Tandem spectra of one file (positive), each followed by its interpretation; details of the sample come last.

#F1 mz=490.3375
{"ms2": [[490.337,67,"precursor"],[410.253,30,"C22H36NO6+ (C3H12O2 lost)"],[293.211,4],[249.148,6,"C15H21O3+"],[163.075,4,"C10H11O2+"],[144.103,6,"C7H14NO2+"],[123.044,22,"C7H7O2+"],[120.081,5,"C8H10N+"],[109.101,6,"C8H13+"],[95.085,9,"C7H11+"],[93.070,5,"C7H9+"],[86.096,13,"C5H12N+"],[85.028,100,"C4H5O2+"],[81.070,12,"C6H9+"],[79.054,6,"C6H7+"],[70.065,16,"C4H8N+"],[69.070,5,"C5H9+"],[67.054,9,"C5H7+"],[60.081,21,"C3H10N+"],[55.054,4,"C4H7+"]]}
ID: Tentatively the lipid CAR 18:1;O4 (C25H47NO8, [M+H]+). Eluted at 4.8 min.

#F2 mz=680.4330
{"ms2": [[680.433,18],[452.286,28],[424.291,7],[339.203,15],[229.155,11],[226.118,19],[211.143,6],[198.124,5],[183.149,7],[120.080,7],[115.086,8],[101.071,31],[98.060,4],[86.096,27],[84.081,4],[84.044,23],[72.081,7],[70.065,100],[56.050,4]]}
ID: Small ions: 120.080 C8H10N+, 115.086 C5H11N2O+, 101.071 C4H9N2O+, 86.096 C5H12N+, 84.044 C4H6NO+, 72.081 C4H10N+, 70.065 C4H8N+. Commonly read as 86.096 (leucine or isoleucine immonium), 84.044 (glutamate or glutamine fragment), 70.065 (proline immonium), though other structures fit. No formula scored well. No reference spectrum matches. Eluted at 4.8 min.

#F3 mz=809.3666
{"ms2": [[230.077,13,"C8H12N3O5+"],[185.056,9],[141.102,9,"C7H13N2O+"],[136.076,42,"C8H10NO+"],[133.061,11,"C4H9N2O3+"],[129.102,46,"C6H13N2O+"],[120.081,52,"C8H10N+"],[119.049,8,"C8H7O+"],[112.087,12,"C5H10N3+"],[110.071,42,"C5H8N3+"],[88.039,20,"C3H6NO2+"],[86.096,100,"C5H12N+"],[84.081,94,"C5H10N+"],[84.044,28,"C4H6NO+"],[76.039,13,"C2H6NO2+"],[74.060,14,"C3H8NO+"],[72.081,77,"C4H10N+"],[70.065,99,"C4H8N+"],[70.029,8,"C3H4NO+"],[69.070,11,"C5H9+"],[56.050,22,"C3H6N+"],[55.054,19,"C4H7+"]]}
ID: Best ion formula, uncertain: C38H54N6NaO12+. Another ion of the same compound would help confirm this. Eluted at 4.8 min.

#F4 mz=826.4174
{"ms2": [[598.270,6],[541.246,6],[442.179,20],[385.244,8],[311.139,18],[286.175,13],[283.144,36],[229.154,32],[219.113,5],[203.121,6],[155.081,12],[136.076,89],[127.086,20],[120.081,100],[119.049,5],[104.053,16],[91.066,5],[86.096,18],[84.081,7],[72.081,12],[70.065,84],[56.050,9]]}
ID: Small ions: 155.081 C7H11N2O2+, 136.076 C8H10NO+, 127.086 C6H11N2O+, 120.081 C8H10N+, 86.096 C5H12N+, 84.081 C5H10N+, 72.081 C4H10N+, 70.065 C4H8N+, 56.050 C3H6N+. Commonly read as 136.076 (tyrosine immonium), 120.081 (phenylalanine immonium), 86.096 (leucine or isoleucine immonium), though other structures fit. No formula scored well. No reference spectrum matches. Eluted at 4.8 min.

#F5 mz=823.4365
{"ms2": [[610.321,9],[511.287,5,"C23H39N6O7+"],[493.276,15],[394.208,13],[280.164,14],[214.118,10,"C9H16N3O3+"],[199.108,9,"C9H15N2O3+"],[181.097,32,"C9H13N2O2+"],[171.113,10,"C8H15N2O2+"],[169.097,8,"C8H13N2O2+"],[136.076,9,"C8H10NO+"],[129.102,9,"C6H13N2O+"],[120.081,29,"C8H10N+"],[110.071,6,"C5H8N3+"],[87.055,5,"C3H7N2O+"],[86.096,34,"C5H12N+"],[84.081,16,"C5H10N+"],[84.044,10,"C4H6NO+"],[72.081,53,"C4H10N+"],[70.065,100,"C4H8N+"],[56.049,5,"C3H6N+"],[55.054,5,"C4H7+"]]}
ID: C41H59N8O10+; most likely C41H58N8O10 as [M+H]+. No structure assigned. Eluted at 4.8 min.

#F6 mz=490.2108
{"ms2": [[410.253,90,"C22H36NO6+ (SO3 lost)"],[249.148,16,"C15H21O3+"],[245.131,4],[217.135,6],[163.076,6,"C10H11O2+"],[149.060,7,"C9H9O2+"],[144.102,5,"C7H14NO2+"],[123.044,48,"C7H7O2+"],[120.081,12,"C8H10N+"],[110.072,4],[86.096,25,"C5H12N+"],[85.028,100,"C4H5O2+"],[70.065,39,"C4H8N+"],[60.081,14,"C3H10N+"]]}
ID: C22H36NO9S+; most likely C22H35NO9S as [M+H]+. No structure assigned. Class: Fatty Acyls. Eluted at 4.8 min.
Chance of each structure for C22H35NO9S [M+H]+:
  0.08 C[N+](C)(C)CC(CC(=O)[O-])OC(=O)CCCCCCCCc1ccc(O)c(OS(=O)(=O)O)c1 (in silico)
  0.06 C[N+](C)(C)CC(CC(=O)[O-])OC(=O)CCCCCCCCc1cc(O)cc(OS(=O)(=O)O)c1 (in silico)
  0.03 C[N+](C)(C)CC(CC(=O)[O-])OC(=O)CCCCCCCCc1ccc(OS(=O)(=O)O)c(O)c1 (in silico)
  0.83 something else

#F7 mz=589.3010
{"ms2": [[589.301,49,"precursor"],[343.165,100,"C19H23N2O4+"],[283.145,5],[225.139,6,"C15H17N2+"],[211.123,6,"C14H15N2+"],[180.101,4,"C10H14NO2+"],[164.070,19,"C9H10NO2+"],[136.076,20,"C8H10NO+"],[86.096,14,"C5H12N+"]]}
ID: Tentatively C=CC1=C(C)C(CC2=NC(=Cc3[nH]c(CC4NC(=O)C(C)=C4CC)c(C)c3CCC(=O)O)C(CCC(=O)O)=C2C)NC1=O (C33H40N4O6, [M+H]+). Eluted at 4.8 min.
Chance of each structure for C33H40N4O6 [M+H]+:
  0.63 C=CC1=C(C)C(CC2=NC(=Cc3[nH]c(CC4NC(=O)C(C)=C4CC)c(C)c3CCC(=O)O)C(CCC(=O)O)=C2C)NC1=O
  0.37 something else

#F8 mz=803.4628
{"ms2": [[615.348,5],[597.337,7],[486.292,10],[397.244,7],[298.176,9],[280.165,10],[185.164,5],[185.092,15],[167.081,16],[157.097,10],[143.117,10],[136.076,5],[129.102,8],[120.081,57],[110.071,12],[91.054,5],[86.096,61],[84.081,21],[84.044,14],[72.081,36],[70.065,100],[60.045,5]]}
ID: Small ions: 157.097 C7H13N2O2+, 136.076 C8H10NO+, 129.102 C6H13N2O+, 120.081 C8H10N+, 110.071 C5H8N3+, 86.096 C5H12N+, 84.081 C5H10N+, 84.044 C4H6NO+, 72.081 C4H10N+, 70.065 C4H8N+. Commonly read as 120.081 (phenylalanine immonium), 86.096 (leucine or isoleucine immonium), 84.081 (lysine or pipecolate immonium), though other structures fit. No formula scored well. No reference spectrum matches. Eluted at 4.8 min.

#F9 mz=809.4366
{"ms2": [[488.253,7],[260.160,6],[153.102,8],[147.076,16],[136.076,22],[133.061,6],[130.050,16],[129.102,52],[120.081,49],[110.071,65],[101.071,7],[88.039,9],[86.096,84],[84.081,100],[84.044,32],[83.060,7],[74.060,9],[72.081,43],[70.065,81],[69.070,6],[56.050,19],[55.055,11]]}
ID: Small ions: 153.102 C8H13N2O+, 147.076 C5H11N2O3+, 136.076 C8H10NO+, 130.050 C5H8NO3+, 129.102 C6H13N2O+, 120.081 C8H10N+, 110.071 C5H8N3+, 101.071 C4H9N2O+, 88.039 C3H6NO2+, 86.096 C5H12N+, 84.081 C5H10N+, 84.044 C4H6NO+, 83.060 C4H7N2+, 74.060 C3H8NO+, 72.081 C4H10N+, 70.065 C4H8N+, 69.070 C5H9+, 56.050 C3H6N+, 55.055 C4H7+. Commonly read as 136.076 (tyrosine immonium), 120.081 (phenylalanine immonium), 110.071 (histidine immonium), though other structures fit. No formula scored well. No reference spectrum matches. Eluted at 4.8 min.

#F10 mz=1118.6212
{"ms2": [[694.317,7],[531.255,52],[326.242,7],[284.138,11],[256.146,9],[248.124,7,"C9H18N3O5+"],[227.175,34,"C12H23N2O2+"],[199.180,26,"C11H23N2O+"],[159.091,23,"C10H11N2+"],[147.076,8,"C5H11N2O3+"],[136.076,32,"C8H10NO+"],[130.065,9,"C9H8N+"],[129.102,9,"C6H13N2O+"],[125.071,22,"C6H9N2O+"],[120.081,26,"C8H10N+"],[110.071,13,"C5H8N3+"],[86.096,97,"C5H12N+"],[84.081,17,"C5H10N+"],[84.044,11,"C4H6NO+"],[74.060,7,"C3H8NO+"],[72.081,44,"C4H10N+"],[70.065,100,"C4H8N+"]]}
ID: C56H84N11O13+; most likely C56H83N11O13 as [M+H]+. No structure assigned. Eluted at 4.8 min.
Chance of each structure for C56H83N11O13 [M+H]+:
  0.16 CC(C)CC(N)C(=O)NC(CC(C)C)C(=O)NC(C(=O)NC(C(=O)NC(Cc1ccc(O)cc1)C(=O)N1CCCC1C(=O)NC(Cc1c[nH]c2ccccc12)C(=O)NC(C(=O)NC(CCC(N)=O)C(=O)O)C(C)O)C(C)C)C(C)C (in silico)
  0.84 something else

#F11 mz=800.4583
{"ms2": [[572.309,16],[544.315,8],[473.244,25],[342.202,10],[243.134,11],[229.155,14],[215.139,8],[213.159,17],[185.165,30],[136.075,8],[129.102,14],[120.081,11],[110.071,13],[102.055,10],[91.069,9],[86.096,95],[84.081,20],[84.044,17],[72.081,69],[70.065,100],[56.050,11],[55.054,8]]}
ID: Small ions: 136.075 C8H10NO+, 129.102 C6H13N2O+, 120.081 C8H10N+, 110.071 C5H8N3+, 102.055 C4H8NO2+, 86.096 C5H12N+, 84.081 C5H10N+, 84.044 C4H6NO+, 72.081 C4H10N+, 70.065 C4H8N+, 56.050 C3H6N+, 55.054 C4H7+. Commonly read as 86.096 (leucine or isoleucine immonium), 84.081 (lysine or pipecolate immonium), 84.044 (glutamate or glutamine fragment), though other structures fit. No formula scored well. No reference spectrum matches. Eluted at 4.9 min.

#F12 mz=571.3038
{"ms2": [[571.304,100,"precursor"],[145.101,7,"C11H13+"],[144.102,8,"C7H14NO2+"],[133.101,5,"C10H13+"],[131.085,6,"C10H11+"],[130.050,31,"C5H8NO3+"],[122.027,13,"C3H8NO2S+"],[119.085,6,"C9H11+"],[105.070,12,"C8H9+"],[95.086,6,"C7H11+"],[93.070,8,"C7H9+"],[91.063,8],[88.039,8,"C3H6NO2+"],[86.096,7,"C5H12N+"],[85.028,64,"C4H5O2+"],[84.044,21,"C4H6NO+"],[81.070,7,"C6H9+"],[79.054,10,"C6H7+"],[76.021,6,"C2H6NS+"],[70.065,6,"C4H8N+"],[67.054,7,"C5H7+"],[60.081,18,"C3H10N+"]]}
ID: Best ion formula, uncertain: C26H48N2NaO8S+. Another ion of the same compound would help confirm this. Eluted at 4.9 min.

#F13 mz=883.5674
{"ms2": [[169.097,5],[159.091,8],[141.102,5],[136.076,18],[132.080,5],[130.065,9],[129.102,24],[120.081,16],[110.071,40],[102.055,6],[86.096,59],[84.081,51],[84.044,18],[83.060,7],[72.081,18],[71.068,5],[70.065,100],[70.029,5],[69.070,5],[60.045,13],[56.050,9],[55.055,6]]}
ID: Small ions: 169.097 C8H13N2O2+, 159.091 C10H11N2+, 136.076 C8H10NO+, 130.065 C9H8N+, 129.102 C6H13N2O+, 120.081 C8H10N+, 110.071 C5H8N3+, 102.055 C4H8NO2+, 86.096 C5H12N+, 84.081 C5H10N+, 84.044 C4H6NO+, 83.060 C4H7N2+, 72.081 C4H10N+, 70.065 C4H8N+, 70.029 C3H4NO+, 60.045 C2H6NO+, 56.050 C3H6N+, 55.055 C4H7+. Commonly read as 136.076 (tyrosine immonium), 120.081 (phenylalanine immonium), 110.071 (histidine immonium), though other structures fit. No formula scored well. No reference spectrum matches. Eluted at 4.9 min.

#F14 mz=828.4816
{"ms2": [[654.385,8],[541.299,19],[428.214,8],[357.177,6],[312.155,6,"C14H22N3O5+"],[286.139,8,"C12H20N3O5+"],[244.092,12,"C9H14N3O5+"],[187.071,14,"C7H11N2O4+"],[185.128,7,"C9H17N2O2+"],[171.113,9,"C8H15N2O2+"],[159.077,6,"C6H11N2O3+"],[157.133,9,"C8H17N2O+"],[143.118,13,"C7H15N2O+"],[141.066,6,"C6H9N2O2+"],[129.102,6,"C6H13N2O+"],[120.081,7,"C8H10N+"],[112.112,8,"C7H14N+"],[110.071,8,"C5H8N3+"],[86.096,100,"C5H12N+"],[84.081,8,"C5H10N+"],[72.081,6,"C4H10N+"],[70.065,22,"C4H8N+"]]}
ID: C37H66N9O12+; most likely C37H65N9O12 as [M+H]+. No structure assigned. Eluted at 4.9 min.

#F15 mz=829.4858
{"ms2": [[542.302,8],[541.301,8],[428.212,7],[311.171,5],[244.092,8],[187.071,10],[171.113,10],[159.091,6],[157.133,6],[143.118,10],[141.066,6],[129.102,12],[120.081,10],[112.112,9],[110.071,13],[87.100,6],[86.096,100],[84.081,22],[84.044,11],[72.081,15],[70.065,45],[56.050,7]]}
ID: C37H66N9O12+; most likely C37H65N9O12 as [M+H]+. No structure assigned. What was isolated is the M+1 isotope of that ion. Eluted at 4.9 min.

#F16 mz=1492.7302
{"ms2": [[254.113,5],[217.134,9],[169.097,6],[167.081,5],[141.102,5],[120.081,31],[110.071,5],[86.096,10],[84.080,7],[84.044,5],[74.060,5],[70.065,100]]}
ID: Small ions: 169.097 C8H13N2O2+, 141.102 C7H13N2O+, 120.081 C8H10N+, 86.096 C5H12N+, 84.080 C5H10N+, 70.065 C4H8N+. Commonly read as 120.081 (phenylalanine immonium), 70.065 (proline immonium), though other structures fit. No formula scored well. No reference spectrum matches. Eluted at 4.9 min.

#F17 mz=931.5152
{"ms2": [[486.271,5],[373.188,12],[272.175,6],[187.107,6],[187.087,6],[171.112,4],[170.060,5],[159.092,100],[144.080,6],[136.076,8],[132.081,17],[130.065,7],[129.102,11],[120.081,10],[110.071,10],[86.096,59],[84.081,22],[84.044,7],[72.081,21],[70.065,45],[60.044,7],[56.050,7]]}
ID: Small ions: 159.092 C10H11N2+, 144.080 C10H10N+, 136.076 C8H10NO+, 132.081 C9H10N+, 130.065 C9H8N+, 129.102 C6H13N2O+, 120.081 C8H10N+, 110.071 C5H8N3+, 86.096 C5H12N+, 84.081 C5H10N+, 84.044 C4H6NO+, 72.081 C4H10N+, 70.065 C4H8N+, 60.044 C2H6NO+, 56.050 C3H6N+. Commonly read as 159.092 (tryptophan immonium), 86.096 (leucine or isoleucine immonium), 84.081 (lysine or pipecolate immonium), though other structures fit. No formula scored well. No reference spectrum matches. Eluted at 4.9 min.

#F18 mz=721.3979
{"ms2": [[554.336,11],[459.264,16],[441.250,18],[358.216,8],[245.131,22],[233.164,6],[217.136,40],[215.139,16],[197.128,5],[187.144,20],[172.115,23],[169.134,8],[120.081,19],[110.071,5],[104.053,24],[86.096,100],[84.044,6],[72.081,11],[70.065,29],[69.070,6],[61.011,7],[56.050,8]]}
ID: Small ions: 169.134 C9H17N2O+, 120.081 C8H10N+, 110.071 C5H8N3+, 86.096 C5H12N+, 84.044 C4H6NO+, 72.081 C4H10N+, 70.065 C4H8N+, 69.070 C5H9+, 56.050 C3H6N+. Commonly read as 120.081 (phenylalanine immonium), 86.096 (leucine or isoleucine immonium), 70.065 (proline immonium), though other structures fit. No formula scored well. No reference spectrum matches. Eluted at 4.9 min.

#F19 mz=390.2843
{"ms2": [[390.284,32,"precursor"],[276.180,9,"C13H26NO5+"],[217.137,11],[204.159,11,"C10H22NO3+"],[104.070,100,"C4H10NO2+"],[86.096,13,"C5H12N+"],[86.060,44,"C4H8NO+"],[58.065,12,"C3H8N+"]]}
ID: Best ion formula, uncertain: C20H40NO6+. This scan alone may not settle the call. Eluted at 4.9 min.

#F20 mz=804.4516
{"ms2": [[542.320,9],[429.234,44,"C19H33N4O7+"],[316.150,19,"C13H22N3O6+"],[263.139,16,"C14H19N2O3+"],[215.139,9,"C10H19N2O3+"],[187.107,36,"C8H15N2O3+"],[159.113,69,"C7H15N2O2+"],[136.076,10,"C8H10NO+"],[129.102,16,"C6H13N2O+"],[120.081,22,"C8H10N+"],[110.071,15,"C5H8N3+"],[102.055,21,"C4H8NO2+"],[87.055,10,"C3H7N2O+"],[86.096,100,"C5H12N+"],[84.081,33,"C5H10N+"],[84.044,28,"C4H6NO+"],[72.081,47,"C4H10N+"],[70.065,86,"C4H8N+"],[69.070,6,"C5H9+"],[60.045,7,"C2H6NO+"],[56.050,12,"C3H6N+"],[55.055,10,"C4H7+"]]}
ID: Best ion formula, uncertain: C39H62N7O11+. Eluted at 4.9 min.
Chance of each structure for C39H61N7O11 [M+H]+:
  0.12 CCC(C)C(NC(=O)C(CCC(=O)O)NC(=O)C(NC(=O)C(N)CO)C(C)C)C(=O)NC(C(=O)N1CCCC1C(=O)NC(Cc1ccccc1)C(=O)O)C(C)CC (in silico)
  0.88 something else

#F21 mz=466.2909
{"ms2": [[466.290,100,"precursor"],[420.286,11,"C23H38N3O4+ (CH2O2 lost)"],[156.077,15,"C6H10N3O2+"],[139.112,3,"C9H15O+"],[119.085,3,"C9H11+"],[110.071,49,"C5H8N3+"],[105.070,3,"C8H9+"],[97.101,3,"C7H13+"],[95.085,4,"C7H11+"],[95.060,4,"C5H7N2+"],[95.049,3,"C6H7O+"],[93.070,3,"C7H9+"],[93.044,3,"C5H5N2+"],[91.054,5,"C7H7+"],[83.085,5,"C6H11+"],[83.049,4,"C5H7O+"],[81.070,5,"C6H9+"],[81.033,6,"C5H5O+"],[79.054,6,"C6H7+"],[69.070,3,"C5H9+"],[67.054,7,"C5H7+"],[55.054,5,"C4H7+"]]}
ID: Best ion formula, uncertain: C24H40N3O6+. Eluted at 4.9 min.

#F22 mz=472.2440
{"ms2": [[472.242,7,"precursor"],[347.160,30,"C18H23N2O5+"],[303.170,19,"C17H23N2O3+"],[245.186,14,"C12H25N2O3+"],[228.178,5],[227.176,17,"C12H23N2O2+"],[199.180,15,"C11H23N2O+"],[180.102,100,"C10H14NO2+"],[168.066,7,"C8H10NO3+"],[138.091,7,"C8H12NO+"],[124.076,10,"C7H10NO+"],[120.081,6,"C8H10N+"],[108.044,7,"C6H6NO+"],[87.100,8],[86.096,97,"C5H12N+"]]}
ID: Best ion formula, uncertain: C25H34N3O6+. Another ion of the same compound would help confirm this. Eluted at 4.9 min.

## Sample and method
Sample origin: Mus musculus
MS platform: Q Exactive
Preparation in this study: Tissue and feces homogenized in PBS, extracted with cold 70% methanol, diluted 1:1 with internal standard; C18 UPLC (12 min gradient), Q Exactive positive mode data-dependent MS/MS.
Extract: 70% methanol
Genotype: Baat knockout
Material: cecum
Study: BAAT knockout mouse metabolome
